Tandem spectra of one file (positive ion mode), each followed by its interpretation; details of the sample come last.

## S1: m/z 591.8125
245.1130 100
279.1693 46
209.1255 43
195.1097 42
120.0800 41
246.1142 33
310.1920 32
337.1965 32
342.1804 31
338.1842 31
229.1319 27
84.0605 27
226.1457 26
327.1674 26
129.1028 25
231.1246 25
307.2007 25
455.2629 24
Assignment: Unassigned. Eluted at 308 s.

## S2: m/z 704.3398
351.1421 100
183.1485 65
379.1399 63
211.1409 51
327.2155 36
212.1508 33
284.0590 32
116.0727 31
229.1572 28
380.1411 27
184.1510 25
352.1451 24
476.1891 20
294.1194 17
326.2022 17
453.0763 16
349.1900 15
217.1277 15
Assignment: Unknown. Eluted at 313 s.

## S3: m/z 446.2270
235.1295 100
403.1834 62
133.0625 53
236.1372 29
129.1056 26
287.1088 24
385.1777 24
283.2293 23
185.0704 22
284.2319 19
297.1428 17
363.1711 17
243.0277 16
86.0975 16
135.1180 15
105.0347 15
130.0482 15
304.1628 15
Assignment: Tentatively the lipid LPE 14:1 (C19H38NO7P, [M+Na]+). A better scan would help confirm this. Confidence 0.68. Eluted at 334 s.
Peaks:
- 86.0975 C5H12N+
- 105.0347 C7H5O+
- 133.0625 C7H10NaO+
- 135.1180 C10H15+
- 235.1295 C12H20NaO3+
- 283.2293 C17H31O3+ loss of C2H7NNaO4P
- 304.1628 C12H28NNaO4P+ loss of C7H10O3
- 385.1777 C17H31NaO6P+ loss of C2H7NO
- 403.1834 C17H33NaO7P+ loss of C2H5N

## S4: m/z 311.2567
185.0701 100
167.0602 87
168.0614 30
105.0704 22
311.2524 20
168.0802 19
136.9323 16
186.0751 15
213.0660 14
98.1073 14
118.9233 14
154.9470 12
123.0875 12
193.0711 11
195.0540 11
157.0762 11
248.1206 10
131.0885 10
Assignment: No annotation. Eluted at 358 s.

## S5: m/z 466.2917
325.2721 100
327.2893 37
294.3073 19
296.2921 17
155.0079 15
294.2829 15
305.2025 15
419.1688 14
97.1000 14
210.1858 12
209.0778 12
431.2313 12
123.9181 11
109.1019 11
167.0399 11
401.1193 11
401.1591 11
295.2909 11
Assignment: Best ion formula, uncertain: C22H45NO7P+. Class: Glycerophospholipids. Confidence 0.58. Eluted at 407 s.
Peaks:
- 97.1000 C7H13+
- 109.1019 C8H13+
- 210.1858 C13H24NO+
- 296.2921 C19H38NO+ loss of C3H7O6P
- 325.2721 C20H37O3+ loss of C2H8NO4P
- 327.2893 C20H39O3+ loss of C2H6NO4P

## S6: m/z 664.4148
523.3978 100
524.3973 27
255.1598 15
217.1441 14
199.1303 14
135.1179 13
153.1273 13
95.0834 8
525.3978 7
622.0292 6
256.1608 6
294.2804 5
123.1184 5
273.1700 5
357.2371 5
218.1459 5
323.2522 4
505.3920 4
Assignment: Best ion formula, uncertain: C33H63NO10P+. A better scan would help confirm this. Confidence 0.70. Eluted at 438 s.
Peaks:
- 123.1184 C9H15+
- 135.1179 C10H15+
- 153.1273 C10H17O+
- 217.1441 C11H21O4+
- 255.1598 C14H23O4+
- 273.1700 C14H25O5+
- 294.2804 C19H36NO+
- 505.3920 C31H53O5+ loss of C2H10NO5P
- 523.3978 C31H55O6+ loss of C2H8NO4P
- 524.3973 C30H54NO6+ loss of C3H9O4P

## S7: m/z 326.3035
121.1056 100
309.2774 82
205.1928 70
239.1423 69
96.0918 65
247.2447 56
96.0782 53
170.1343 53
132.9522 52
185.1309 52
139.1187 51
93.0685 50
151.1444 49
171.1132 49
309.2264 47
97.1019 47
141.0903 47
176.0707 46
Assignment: The ion is C20H40NO2+. A better scan would help confirm this. Much of the strong signal is not assigned to this ion. Eluted at 466 s.

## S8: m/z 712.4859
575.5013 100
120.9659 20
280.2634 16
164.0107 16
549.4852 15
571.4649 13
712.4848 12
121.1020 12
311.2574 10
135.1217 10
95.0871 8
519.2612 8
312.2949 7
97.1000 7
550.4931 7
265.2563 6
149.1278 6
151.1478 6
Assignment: Probably PE 34:4, C39H70NO8P, as [M+H]+. Confidence 0.75. Eluted at 494 s.
Peaks:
- 95.0871 C7H11+
- 97.1000 C7H13+
- 121.1020 C9H13+
- 151.1478 C11H19+
- 164.0107 C4H7NO4P+
- 280.2634 C18H34NO+
- 311.2574 C19H35O3+
- 712.4848 precursor

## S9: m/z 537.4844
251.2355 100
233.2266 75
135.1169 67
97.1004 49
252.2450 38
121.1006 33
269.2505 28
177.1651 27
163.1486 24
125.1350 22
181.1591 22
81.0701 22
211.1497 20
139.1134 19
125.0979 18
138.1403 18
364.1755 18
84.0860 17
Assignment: By mass alone: 125.0979 C8H13O+, 97.1004 C7H13+. Ranked ion formulas (unconfirmed): C34H65O4+ 0.42. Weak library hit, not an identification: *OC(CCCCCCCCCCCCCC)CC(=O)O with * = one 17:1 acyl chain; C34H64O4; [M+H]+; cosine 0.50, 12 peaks. Eluted at 508 s.

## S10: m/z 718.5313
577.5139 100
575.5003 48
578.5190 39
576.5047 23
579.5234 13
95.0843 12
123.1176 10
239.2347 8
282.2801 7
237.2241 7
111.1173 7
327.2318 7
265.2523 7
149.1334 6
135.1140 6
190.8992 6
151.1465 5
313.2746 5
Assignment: Best ion formula, uncertain: C39H77NO8P+. Class: Glycerophospholipids. A better scan would help confirm this. Confidence 0.86. Eluted at 595 s.
Peaks:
- 95.0843 C7H11+
- 111.1173 C8H15+
- 123.1176 C9H15+
- 149.1334 C11H17+
- 151.1465 C11H19+
- 237.2241 C16H29O+
- 239.2347 C16H31O+
- 265.2523 C18H33O+
- 282.2801 C18H36NO+
- 313.2746 C19H37O3+

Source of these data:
Source given for the study: environmental samples
Acquired on: maXis
Preparation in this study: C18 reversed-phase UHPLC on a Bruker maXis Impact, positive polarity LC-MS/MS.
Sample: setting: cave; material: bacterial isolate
Title: Cave Bacteria Metabolic Profiling
